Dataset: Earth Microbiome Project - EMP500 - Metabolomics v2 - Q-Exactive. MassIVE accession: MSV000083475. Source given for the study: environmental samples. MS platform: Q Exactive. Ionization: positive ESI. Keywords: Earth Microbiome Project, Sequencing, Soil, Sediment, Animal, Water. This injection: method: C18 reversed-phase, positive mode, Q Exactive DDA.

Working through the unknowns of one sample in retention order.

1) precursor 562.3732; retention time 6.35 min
strong (>30%): 104.107 [C5H14NO+]
medium (5-30%): 132.102 [C6H14NO2+] 562.374 [precursor]
weak (<5%): 60.081 [C3H10N+] 73.029 86.097
ID: Tentatively LDGCC 22:6, CCC=CCC=CCC=CCC=CCC=CCC=CCCC(=O)OCC(O)COC(OCC[N+](C)(C)C)C(=O)[O-] or a related isomer (C32H51NO7, [M+H]+). Likely class: Glycerolipids.
Possible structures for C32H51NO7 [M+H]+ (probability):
  LDGCC 22:6, CCC=CCC=CCC=CCC=CCC=CCC=CCCC(=O)OCC(O)COC(OCC[N+](C)(C)C)C(=O)[O-] 66%
  CCC=CCC=CCC=CCC=CCC=CCC=CCCC(=O)OC(CO)COC(OCC[N+](C)(C)C)C(=O)[O-] (in silico) 3%
  not listed 31%

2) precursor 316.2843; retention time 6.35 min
strong (>30%): 88.076 [C4H10NO+] 106.086 [C4H12NO2+]
medium (5-30%): 70.065 [C4H8N+] 255.232 [C16H31O2+] 316.284 [precursor]
weak (<5%): 57.070 71.086 85.101 95.086 298.273
ID: Likely N,N-bis(2-hydroxyethyl)tetradecanamide, CCCCCCCCCCCCCC(=O)N(CCO)CCO or a close isomer (C18H37NO3, [M+H]+). Likely class: Fatty Acyls.
Possible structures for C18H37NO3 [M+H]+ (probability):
  N,N-bis(2-hydroxyethyl)tetradecanamide, CCCCCCCCCCCCCC(=O)N(CCO)CCO 73%
  not listed 27%

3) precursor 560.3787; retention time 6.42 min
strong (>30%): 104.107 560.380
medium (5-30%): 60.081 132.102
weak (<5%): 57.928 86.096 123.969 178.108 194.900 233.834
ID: Tentative formulas, best first: C29H54NO9+ 0.66. Under C29H54NO9+: main product ions: 178.108 C7H16NO4+, 132.102 C6H14NO2+, 104.107 C5H14NO+, 60.081 C3H10N+.

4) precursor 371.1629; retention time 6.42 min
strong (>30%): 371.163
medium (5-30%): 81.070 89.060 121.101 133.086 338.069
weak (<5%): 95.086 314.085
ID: Fragments with one fitting formula: 133.086 C6H13O3+, 121.101 C9H13+, 95.086 C7H11+, 89.060 C4H9O2+, 81.070 C6H9+. Commonly read as 133.086 (polyethylene glycol unit), 89.060 (polyethylene glycol unit), though other structures fit.

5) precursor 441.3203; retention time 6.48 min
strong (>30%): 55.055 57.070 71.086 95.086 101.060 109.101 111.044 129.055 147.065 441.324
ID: Tentative formulas, best first: C25H45O6+ 0.81. Top candidate: [M+H]+ of C25H44O6. Under C25H45O6+: fragments: 147.065 C6H11O4+, 129.055 C6H9O3+, 111.044 C6H7O2+, 109.101 C8H13+, 101.060 C5H9O2+, 95.086 C7H11+, 71.086 C5H11+, 57.070 C4H9+, 55.055 C4H7+.

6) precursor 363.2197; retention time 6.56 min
strong (>30%): 57.070 [C4H9+] 71.086 [C5H11+] 73.029 [C3H5O2+] 85.101 [C6H13+] 105.000 [C3H5O2S+]
medium (5-30%): 55.018 [C3H3O+] 177.021 [C6H9O4S+]
weak (<5%): 77.006 99.117 123.011
ID: Best ion formula, uncertain: C18H35O5S+.
Possible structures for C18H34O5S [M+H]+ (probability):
  CCCCCCCCCCCCOC(=O)CCS(=O)CCC(=O)O (in silico) 17%
  not listed 83%

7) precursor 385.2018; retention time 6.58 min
strong (>30%): 144.993 [C3H6NaO3S+] 313.181 [C15H30NaO3S+] 385.203 [precursor]
medium (5-30%): 95.010 [C3H4NaO2+] 263.200 [C17H27O2+]
weak (<5%): 229.003
ID: Best ion formula, uncertain: C18H34NaO5S+.
Possible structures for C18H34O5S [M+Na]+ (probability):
  CCCCCCCCCCCCOC(=O)CCS(=O)CCC(=O)O (in silico) 13%
  not listed 87%

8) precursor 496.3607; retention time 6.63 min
strong (>30%): 393.297 [C22H42NaO4+] 409.292 [C22H42NaO5+]
medium (5-30%): 437.287 [C23H42NaO6+] 496.361 [precursor]
weak (<5%): 91.864 99.926 104.107 121.162 184.073 363.208
ID: Best ion formula, uncertain: C26H51NNaO6+. This scan alone may not settle the call.

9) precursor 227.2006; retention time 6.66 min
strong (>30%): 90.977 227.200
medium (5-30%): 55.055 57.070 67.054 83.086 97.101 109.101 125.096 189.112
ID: The ion is C14H27O2+.

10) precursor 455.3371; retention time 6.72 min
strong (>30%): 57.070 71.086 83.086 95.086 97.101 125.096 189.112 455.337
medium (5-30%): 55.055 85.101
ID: Tentative formulas, best first: C26H47O6+ 0.78. Top candidate: [M+H]+ of C26H46O6. Under C26H47O6+: peaks explained: 189.112 C9H17O4+, 125.096 C8H13O+, 97.101 C7H13+, 95.086 C7H11+, 85.101 C6H13+, 83.086 C6H11+, 71.086 C5H11+, 57.070 C4H9+, 55.055 C4H7+. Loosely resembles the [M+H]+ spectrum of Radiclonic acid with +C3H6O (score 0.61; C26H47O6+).

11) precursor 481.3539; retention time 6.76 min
strong (>30%): 55.055 [C4H7+] 69.070 [C5H9+] 83.086 [C6H11+] 97.101 [C7H13+] 125.096 [C8H13O+] 189.112 [C9H17O4+] 481.354 [precursor]
medium (5-30%): 57.070 [C4H9+] 107.085 [C8H11+] 227.127 [C12H19O4+]
ID: Best ion formula, uncertain: C28H49O6+.

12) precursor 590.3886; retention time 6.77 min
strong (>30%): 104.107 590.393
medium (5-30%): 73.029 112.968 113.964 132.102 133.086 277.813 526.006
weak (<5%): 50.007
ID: Fragments with one fitting formula: 133.086 C6H13O3+, 132.102 C6H14NO2+, 104.107 C5H14NO+, 73.029 C3H5O2+. Commonly read as 104.107 (choline), though other structures fit. Tentative formulas, best first: C30H56NO10+ 0.22; C34H56NO5S+ 0.14.

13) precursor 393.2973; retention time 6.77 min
strong (>30%): 393.297 [precursor]
medium (5-30%): 57.070 [C4H9+] 69.070 [C5H9+] 95.086 [C7H11+] 98.061 109.101 [C8H13+] 123.116 [C9H15+] 155.010 331.296 [C21H40NaO+] 371.946
ID: Best ion formula, uncertain: C22H42NaO4+. This ion alone may not settle the call.

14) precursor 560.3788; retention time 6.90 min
strong (>30%): 71.086 [C5H11+] 87.044 [C4H7O2+] 103.039 [C4H7O3+]
medium (5-30%): 85.101 [C6H13+] 89.060 [C4H9O2+] 121.065 [C8H9O+] 131.070 [C6H11O3+] 165.091 [C10H13O2+] 175.096 [C8H15O4+] 291.232 [C19H31O2+]
ID: Tentatively CCCCCCCCCc1ccc(OCCOCCOCCOCCOCCOCCOCC(=O)O)cc1 or a related isomer (C29H50O9, [M+NH4]+).
Possible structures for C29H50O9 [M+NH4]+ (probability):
  CCCCCCCCCc1ccc(OCCOCCOCCOCCOCCOCCOCC(=O)O)cc1 36%
  CCC(C)CCC(CC)c1ccc(OCCOCCOCCOCCOCCOCCOCC(=O)O)cc1 8%
  not listed 56%

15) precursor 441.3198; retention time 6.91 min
strong (>30%): 71.086 [C5H11+] 85.101 [C6H13+] 89.060 121.065 [C8H9O+] 133.086 165.091 [C10H13O2+]
medium (5-30%): 57.070 [C4H9+] 209.117 [C12H17O3+] 247.205 [C17H27O+] 315.180 [C16H27O6+]
ID: Tentatively CCCCCCC(C)(C)c1ccc(OCCOCCOCCOCCOCCO)cc1 or a related isomer (C25H44O6, [M+H]+).
Possible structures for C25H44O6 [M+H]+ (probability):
  CCCCCCC(C)(C)c1ccc(OCCOCCOCCOCCOCCO)cc1 18%
  CCCCCCCCCc1ccc(OCCOCCOCCOCCOCCO)cc1 13%
  not listed 69%

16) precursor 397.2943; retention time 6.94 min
strong (>30%): 57.070 [C4H9+] 71.086 [C5H11+] 85.101 [C6H13+] 89.060 121.065 [C8H9O+] 165.091 [C10H13O2+] 271.154 [C14H23O5+]
medium (5-30%): 93.070 [C7H9+] 133.086 209.117 [C12H17O3+]
ID: Tentatively nonoxynol 4, CCCCCCCCCc1ccc(OCCOCCOCCOCCO)cc1 or a related isomer (C23H40O5, [M+H]+).
Possible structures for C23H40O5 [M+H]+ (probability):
  CCCCCCC(C)(C)c1ccc(OCCOCCOCCOCCO)cc1 17%
  nonoxynol 4, CCCCCCCCCc1ccc(OCCOCCOCCOCCO)cc1 15%
  not listed 68%

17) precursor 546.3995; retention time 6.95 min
strong (>30%): 71.086 [C5H11+] 89.060 121.065 [C8H9O+] 133.086
medium (5-30%): 57.070 [C4H9+] 85.101 [C6H13+] 165.090 [C10H13O2+] 177.112 247.206 [C17H27O+] 291.232 [C19H31O2+]
ID: [M+NH4]+ of C29H52O8; best candidate, uncertain: CCCCCCCCCc1ccc(OCCOCCOCCOCCOCCOCCOCCO)cc1. Likely class: Phenol ethers.
Possible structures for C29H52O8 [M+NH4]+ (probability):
  CCCCCCCCCc1ccc(OCCOCCOCCOCCOCCOCCOCCO)cc1 54%
  CCCCCCC(C)(C)c1ccc(OCCOCCOCCOCCOCCOCCOCCO)cc1 9%
  CCC(C)CCC(CC)c1ccc(OCCOCCOCCOCCOCCOCCOCCO)cc1 4%
  not listed 33%

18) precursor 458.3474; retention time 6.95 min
strong (>30%): 71.086 [C5H11+] 85.101 [C6H13+] 89.060 121.065 [C8H9O+] 133.086 165.091 [C10H13O2+] 315.180 [C16H27O6+]
medium (5-30%): 57.070 [C4H9+] 209.117 [C12H17O3+] 291.232
ID: Tentatively CCCCCCCCCc1ccc(OCCOCCOCCOCCOCCO)cc1 or a related isomer (C25H44O6, [M+NH4]+). Likely class: Benzene and substituted derivatives.
Possible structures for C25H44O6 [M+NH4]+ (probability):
  CCCCCCC(C)(C)c1ccc(OCCOCCOCCOCCOCCO)cc1 28%
  CCCCCCCCCc1ccc(OCCOCCOCCOCCOCCO)cc1 14%
  not listed 58%

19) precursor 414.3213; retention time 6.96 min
strong (>30%): 71.086 [C5H11+] 85.101 [C6H13+] 89.060 121.065 [C8H9O+] 133.086 165.091 [C10H13O2+] 271.154 [C14H23O5+]
medium (5-30%): 57.070 [C4H9+] 177.112 209.117 [C12H17O3+]
ID: Ion C23H44NO5+, likely [M+NH4]+ of C23H40O5; structure open.
Possible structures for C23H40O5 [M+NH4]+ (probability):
  CCCCCCC(C)(C)c1ccc(OCCOCCOCCOCCO)cc1 30%
  not listed 70%

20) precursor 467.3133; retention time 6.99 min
strong (>30%): 109.101 [C8H13+] 467.314 [precursor]
medium (5-30%): 57.070 [C4H9+] 67.055 [C5H7+] 69.070 [C5H9+] 71.086 [C5H11+] 81.070 [C6H9+] 83.086 [C6H11+] 95.086 [C7H11+] 173.117 [C9H17O3+]
ID: Best ion formula, uncertain: C28H44NaO4+.

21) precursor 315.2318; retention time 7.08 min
strong (>30%): 117.070 [C9H9+] 315.231 [precursor]
medium (5-30%): 81.070 [C6H9+] 93.070 [C7H9+] 121.101 [C9H13+] 131.086 [C10H11+] 145.101 [C11H13+] 159.117 [C12H15+] 173.132 [C13H17+] 283.206 [C20H27O+]
ID: A weak lead: FA 20:5;O methyl ester, C21H32O3, [M+H-H2O]+.

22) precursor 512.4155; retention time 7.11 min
strong (>30%): 89.060 [C4H9O2+] 133.086 [C6H13O3+]
medium (5-30%): 57.070 [C4H9+] 71.086 [C5H11+] 73.065 [C4H9O+] 85.101 [C6H13+] 177.112 [C8H17O4+] 257.247 [C16H33O2+]
weak (<5%): 99.117 [C7H15+] 327.203
ID: Tentatively Dodecylheptaglycol, CCCCCCCCCCCCOCCOCCOCCOCCOCCOCCOCCO or a related isomer (C26H54O8, [M+NH4]+). Likely class: Organooxygen compounds.
Possible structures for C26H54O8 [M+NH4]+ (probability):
  Dodecylheptaglycol, CCCCCCCCCCCCOCCOCCOCCOCCOCCOCCOCCO 53%
  not listed 47%

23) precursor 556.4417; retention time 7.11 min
strong (>30%): 89.060 [C4H9O2+] 133.086 [C6H13O3+]
medium (5-30%): 57.070 [C4H9+] 71.086 [C5H11+] 73.065 [C4H9O+] 85.101 [C6H13+] 177.112 [C8H17O4+] 257.248 [C16H33O2+] 307.906 480.284
ID: Likely Octaethylene glycol monododecyl ether, CCCCCCCCCCCCOCCOCCOCCOCCOCCOCCOCCOCCO or a close isomer (C28H58O9, [M+NH4]+). Likely class: Organooxygen compounds.
Possible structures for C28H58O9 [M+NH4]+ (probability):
  Octaethylene glycol monododecyl ether, CCCCCCCCCCCCOCCOCCOCCOCCOCCOCCOCCOCCO 74%
  not listed 26%

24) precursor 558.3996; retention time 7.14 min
strong (>30%): 558.400 [precursor]
medium (5-30%): 58.066 85.029 [C4H5O2+] 100.112 144.102 201.112 [C10H17O4+] 281.808 283.264 [C18H35O2+] 320.171 [C14H26NO7+] 456.369 [C26H50NO5+]
ID: Best ion formula, uncertain: C30H56NO8+. This ion alone may not settle the call.

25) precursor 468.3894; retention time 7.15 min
strong (>30%): 89.060 133.086
medium (5-30%): 57.070 [C4H9+] 67.055 [C5H7+] 71.086 [C5H11+] 85.101 [C6H13+] 109.101 [C8H13+] 177.112 283.175 [C12H27O7+] 451.362 [C24H51O7+]
ID: Tentatively Hexaethylene glycol monododecyl ether, CCCCCCCCCCCCOCCOCCOCCOCCOCCOCCO or a related isomer (C24H50O7, [M+NH4]+). Likely class: Organooxygen compounds.
Possible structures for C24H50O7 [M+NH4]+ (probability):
  Hexaethylene glycol monododecyl ether, CCCCCCCCCCCCOCCOCCOCCOCCOCCOCCO 56%
  not listed 44%

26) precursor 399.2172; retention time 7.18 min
strong (>30%): 159.009 313.181 [C15H30NaO3S+] 399.217 [precursor]
medium (5-30%): 109.026 [C4H6NaO2+] 263.198 [C15H28NaO2+]
ID: Best ion formula, uncertain: C19H36NaO5S+.

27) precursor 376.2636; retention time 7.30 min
strong (>30%): 86.060 [C4H8NO+] 119.085 [C9H11+] 159.117 [C12H15+] 185.132 [C14H17+] 376.263 [precursor]
medium (5-30%): 98.060 [C5H8NO+] 117.070 [C9H9+] 145.101 [C11H13+] 157.101 [C12H13+] 171.116 [C13H15+]
ID: Best ion formula, uncertain: C26H34NO+.

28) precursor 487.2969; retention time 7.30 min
strong (>30%): 57.070 [C4H9+] 263.047 [C13H12O4P+] 319.109 [C17H20O4P+] 375.172 [C21H28O4P+]
medium (5-30%): 255.232 431.233 [C25H36O4P+]
weak (<5%): 71.086 95.085 256.235 319.072
ID: [M+H]+ of C29H43O4P; best candidate, uncertain: CC(C)(C)c1cc2c(c(C(C)(C)C)c1)OP(=O)(O)Oc1c(cc(C(C)(C)C)cc1C(C)(C)C)C2. Likely class: Organic phosphoric acids and derivatives.
Possible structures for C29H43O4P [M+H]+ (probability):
  CC(C)(C)c1cc2c(c(C(C)(C)C)c1)OP(=O)(O)Oc1c(cc(C(C)(C)C)cc1C(C)(C)C)C2 53%
  CC(C)(C)c1ccc2c(C(C)(C)C)c1Cc1c(C(C)(C)C)ccc(c1C(C)(C)C)OP(=O)(O)O2 4%
  COP1(=O)Oc2c(cc(C(C)(C)C)cc2C(C)(C)C)-c2cc(C(C)(C)C)cc(C(C)(C)C)c2O1 4%
  CC(C)(C)c1cc2c(c(C(C)(C)C)c1)Cc1c(cc(C(C)(C)C)cc1C(C)(C)C)OP(=O)(O)O2 4%
  not listed 35%

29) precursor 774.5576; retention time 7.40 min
strong (>30%): 255.232 [C16H31O2+]
medium (5-30%): 89.060 [C4H9O2+] 133.086 [C6H13O3+]
weak (<5%): 172.899 277.155 300.681 310.859 609.153 662.123
ID: Tentatively CCCCCCCCCCCCCC(=O)OCCOCCOCCOCCOCCOCCOCCOCCOCCOCCOCCOCCO or a related isomer (C38H76O14, [M+NH4]+).
Possible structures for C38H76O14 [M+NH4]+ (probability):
  CCCCCCCCCCCCCC(=O)OCCOCCOCCOCCOCCOCCOCCOCCOCCOCCOCCOCCO 70%
  not listed 30%

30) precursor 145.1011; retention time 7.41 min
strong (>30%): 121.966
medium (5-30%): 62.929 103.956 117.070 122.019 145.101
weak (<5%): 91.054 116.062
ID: The ion is C11H13+. This scan alone may not settle the call. Much of the strong signal is not assigned to this ion.

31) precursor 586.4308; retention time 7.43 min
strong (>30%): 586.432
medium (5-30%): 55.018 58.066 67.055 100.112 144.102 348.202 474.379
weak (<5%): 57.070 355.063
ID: Tentative formulas, best first: C32H60NO8+ 0.69. Under C32H60NO8+: fragments: 474.379 C26H52NO6+, 348.202 C16H30NO7+, 67.055 C5H7+, 57.070 C4H9+, 55.018 C3H3O+.

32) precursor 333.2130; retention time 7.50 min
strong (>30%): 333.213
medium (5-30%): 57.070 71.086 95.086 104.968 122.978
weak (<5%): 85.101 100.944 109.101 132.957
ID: Fragments with one fitting formula: 109.101 C8H13+, 95.086 C7H11+, 85.101 C6H13+, 71.086 C5H11+, 57.070 C4H9+.

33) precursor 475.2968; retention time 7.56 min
strong (>30%): 251.047 [C12H12O4P+] 307.109 [C16H20O4P+] 363.172 [C20H28O4P+]
medium (5-30%): 57.070 [C4H9+] 419.234 [C24H36O4P+]
weak (<5%): 147.117
ID: [M+H]+ of C28H43O4P; best candidate, uncertain: bis(2,4-ditert-butylphenyl) hydrogen phosphate, CC(C)(C)c1ccc(OP(=O)(O)Oc2ccc(C(C)(C)C)cc2C(C)(C)C)c(C(C)(C)C)c1. Likely class: Organic phosphoric acids and derivatives.
Possible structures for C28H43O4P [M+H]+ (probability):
  bis(2,4-ditert-butylphenyl) hydrogen phosphate, CC(C)(C)c1ccc(OP(=O)(O)Oc2ccc(C(C)(C)C)cc2C(C)(C)C)c(C(C)(C)C)c1 59%
  not listed 41%

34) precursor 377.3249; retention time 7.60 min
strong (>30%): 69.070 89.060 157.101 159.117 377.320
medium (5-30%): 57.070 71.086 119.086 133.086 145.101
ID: Fragments with one fitting formula: 159.117 C12H15+, 157.101 C12H13+, 145.101 C11H13+, 133.086 C6H13O3+, 119.086 C9H11+, 89.060 C4H9O2+, 71.086 C5H11+, 69.070 C5H9+, 57.070 C4H9+. Commonly read as 133.086 (polyethylene glycol unit), 89.060 (polyethylene glycol unit), though other structures fit.
